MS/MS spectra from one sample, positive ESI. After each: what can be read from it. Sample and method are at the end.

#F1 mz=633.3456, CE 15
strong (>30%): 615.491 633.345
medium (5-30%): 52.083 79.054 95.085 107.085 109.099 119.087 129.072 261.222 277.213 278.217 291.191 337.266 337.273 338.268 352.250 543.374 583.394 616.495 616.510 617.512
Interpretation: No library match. No confident formula. Low-mass fragments fit 129.072 C10H9+, 119.087 C9H11+. RT = 10.9 min

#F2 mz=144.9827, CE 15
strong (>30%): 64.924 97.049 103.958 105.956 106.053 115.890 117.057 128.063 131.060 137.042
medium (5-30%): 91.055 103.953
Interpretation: Best ion formula, uncertain: C5H2N2NaS+. This scan alone may not settle the call. Much of the strong signal is not assigned to this ion. RT = 11.0 min

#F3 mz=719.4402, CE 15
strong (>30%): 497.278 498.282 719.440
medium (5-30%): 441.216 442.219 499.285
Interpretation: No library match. No confident formula. RT = 11.2 min

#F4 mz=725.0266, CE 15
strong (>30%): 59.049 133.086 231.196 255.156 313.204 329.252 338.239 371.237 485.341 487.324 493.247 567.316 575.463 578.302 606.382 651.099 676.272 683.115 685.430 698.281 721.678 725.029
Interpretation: Likely multiply charged ion. Another ion of the same compound would help confirm this. Estimated probability 0.90. The spectrum may be mixed. RT = 11.3 min

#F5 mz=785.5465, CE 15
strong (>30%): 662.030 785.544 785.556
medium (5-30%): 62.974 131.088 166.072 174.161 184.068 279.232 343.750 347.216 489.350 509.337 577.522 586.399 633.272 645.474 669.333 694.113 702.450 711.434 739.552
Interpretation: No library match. No confident formula. Low-mass fragments fit 174.161 C8H20N3O+. The spectrum may be mixed. RT = 11.7 min

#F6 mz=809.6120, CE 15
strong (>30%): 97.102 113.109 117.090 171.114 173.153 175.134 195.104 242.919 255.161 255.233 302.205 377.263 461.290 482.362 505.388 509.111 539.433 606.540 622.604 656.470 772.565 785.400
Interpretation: Best ion formula, uncertain: C46H86N2O7P+. Another ion of the same compound would help confirm this. Estimated probability 0.56. The spectrum may be mixed. RT = 11.9 min.
Peak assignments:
  97.102 C7H13+
  113.109 C6H13N2+
  171.114 C8H15N2O2+
  175.134 C9H19O3+
  255.233 C16H31O2+
  482.362 C24H53NO6P+
  656.470 C36H67NO7P+

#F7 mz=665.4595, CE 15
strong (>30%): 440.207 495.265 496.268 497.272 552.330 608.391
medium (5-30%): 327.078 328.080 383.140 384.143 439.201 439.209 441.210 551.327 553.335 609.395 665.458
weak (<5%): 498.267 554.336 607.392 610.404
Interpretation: Best ion formula, uncertain: C42H64O4P+. What was isolated is the M+2 isotope of that ion. RT = 12.6 min

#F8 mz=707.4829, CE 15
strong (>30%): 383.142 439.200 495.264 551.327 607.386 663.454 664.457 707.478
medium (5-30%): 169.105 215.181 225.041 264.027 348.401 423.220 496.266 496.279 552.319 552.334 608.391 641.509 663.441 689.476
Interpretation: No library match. Formula candidates: C39H67N2O9+ 0.66. The first would be C39H66N2O9 as [M+H]+. Under C39H67N2O9+: fragment formulas: 689.476 C39H65N2O8+, 663.454 C38H63O9+, 607.386 C34H55O9+, 552.319 C29H46NO9+, 551.327 C30H47O9+, 495.264 C26H39O9+, 439.200 C22H31O9+, 225.041 C10H9O6+, 215.181 C16H23+. Mass differences fit H2O to 689.476. RT = 12.8 min

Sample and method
Acquired on: Waters SYNAPT G2-S
